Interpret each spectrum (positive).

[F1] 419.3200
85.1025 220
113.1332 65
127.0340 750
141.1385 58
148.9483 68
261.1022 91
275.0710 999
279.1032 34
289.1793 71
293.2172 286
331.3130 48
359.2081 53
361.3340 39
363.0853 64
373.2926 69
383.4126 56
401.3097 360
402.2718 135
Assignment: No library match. Formula: undetermined. Losses from the precursor: H2O to 401.3097. Low-mass fragments fit 141.1385 C8H17N2+, 113.1332 C8H17+. RT 811 s.

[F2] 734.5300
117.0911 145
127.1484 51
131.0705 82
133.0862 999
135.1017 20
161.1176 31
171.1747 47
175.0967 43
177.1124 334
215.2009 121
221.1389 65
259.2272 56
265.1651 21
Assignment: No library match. Candidate ion formulas, none certain: C39H77NO9P+, score 0.30; C41H72N3O8+, score 0.16. Low-mass fragments fit 133.0862 C6H13O3+, 131.0705 C6H11O3+, 127.1484 C9H19+, 117.0911 C6H13O2+. Often a marker: 133.0862 (polyethylene glycol unit); isomers are possible. RT 295 s.

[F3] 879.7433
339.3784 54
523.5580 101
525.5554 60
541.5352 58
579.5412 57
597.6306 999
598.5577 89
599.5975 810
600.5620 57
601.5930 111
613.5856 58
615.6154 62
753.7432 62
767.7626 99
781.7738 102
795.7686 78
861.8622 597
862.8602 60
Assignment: Ion formula probably C57H99O6+. RT 1616 s.

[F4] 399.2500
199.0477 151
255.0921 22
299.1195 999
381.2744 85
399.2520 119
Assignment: Composition C18H40O7P+; not identified further. A better scan would help confirm this. Some main peaks are unassigned, so the spectrum may be mixed. RT 766 s.

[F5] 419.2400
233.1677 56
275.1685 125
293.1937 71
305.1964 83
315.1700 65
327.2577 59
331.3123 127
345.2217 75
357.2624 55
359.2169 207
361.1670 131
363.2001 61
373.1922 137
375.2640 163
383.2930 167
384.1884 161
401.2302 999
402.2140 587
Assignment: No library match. Candidate ion formulas, none certain: C19H35N2O8+, score 0.47; C20H39N2O3S2+, score 0.16. Losses from the precursor: NH3 to 402.2140, H2O to 401.2302. RT 184 s.

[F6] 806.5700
184.0597 999 C8H10NO4+
450.3209 28
578.4125 29
745.9165 23
746.6465 69
747.6498 36
788.7603 44
Assignment: C46H81NO8P+; most likely C46H80NO8P as [M+H]+. No structure assigned. Likely class: Glycerophospholipids. A better scan would help confirm this. Estimated probability 0.76. RT 1016 s.

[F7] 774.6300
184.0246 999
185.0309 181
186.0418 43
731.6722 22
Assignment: Ion formula probably C44H87NO7P+. The selected precursor is its M+2 isotope peak. RT 1303 s.

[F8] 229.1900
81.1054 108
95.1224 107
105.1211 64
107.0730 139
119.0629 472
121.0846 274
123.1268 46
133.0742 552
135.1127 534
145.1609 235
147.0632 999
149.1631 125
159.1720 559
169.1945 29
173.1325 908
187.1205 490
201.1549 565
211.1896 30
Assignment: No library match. Formula: undetermined. Low-mass fragments fit 135.1127 C5H15N2O2+. RT 1716 s.

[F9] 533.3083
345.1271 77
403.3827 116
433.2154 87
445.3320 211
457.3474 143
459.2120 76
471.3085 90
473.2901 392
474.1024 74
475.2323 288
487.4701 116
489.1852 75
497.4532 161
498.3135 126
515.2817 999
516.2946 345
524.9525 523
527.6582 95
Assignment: Ion formula probably C28H46NaO8+. RT 867 s.

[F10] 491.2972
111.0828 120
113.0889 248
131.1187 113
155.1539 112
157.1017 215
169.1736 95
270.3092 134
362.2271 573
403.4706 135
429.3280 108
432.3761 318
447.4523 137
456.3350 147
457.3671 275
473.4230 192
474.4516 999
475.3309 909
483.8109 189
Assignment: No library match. Formula: undetermined. Low-mass fragments fit 157.1017 C12H13+, 155.1539 C9H19N2+, 131.1187 C6H15N2O+. RT 866 s.

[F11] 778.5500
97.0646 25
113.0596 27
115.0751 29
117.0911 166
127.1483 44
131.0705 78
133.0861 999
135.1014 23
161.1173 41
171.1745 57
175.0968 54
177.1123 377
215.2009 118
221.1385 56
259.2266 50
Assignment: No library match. Formula: undetermined. Low-mass fragments fit 171.1745 C11H23O+, 133.0861 C6H13O3+, 131.0705 C6H11O3+, 117.0911 C6H13O2+. Often a marker: 133.0861 (polyethylene glycol unit); isomers are possible. RT 293 s.

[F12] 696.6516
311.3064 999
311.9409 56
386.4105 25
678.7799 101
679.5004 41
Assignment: Ion formula probably C43H86NO5+. A better scan would help confirm this. Some main peaks are unassigned, so the spectrum may be mixed. RT 1530 s.

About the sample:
Organism: Homo sapiens
Mass spectrometer: LTQ Velos ETD
Sample: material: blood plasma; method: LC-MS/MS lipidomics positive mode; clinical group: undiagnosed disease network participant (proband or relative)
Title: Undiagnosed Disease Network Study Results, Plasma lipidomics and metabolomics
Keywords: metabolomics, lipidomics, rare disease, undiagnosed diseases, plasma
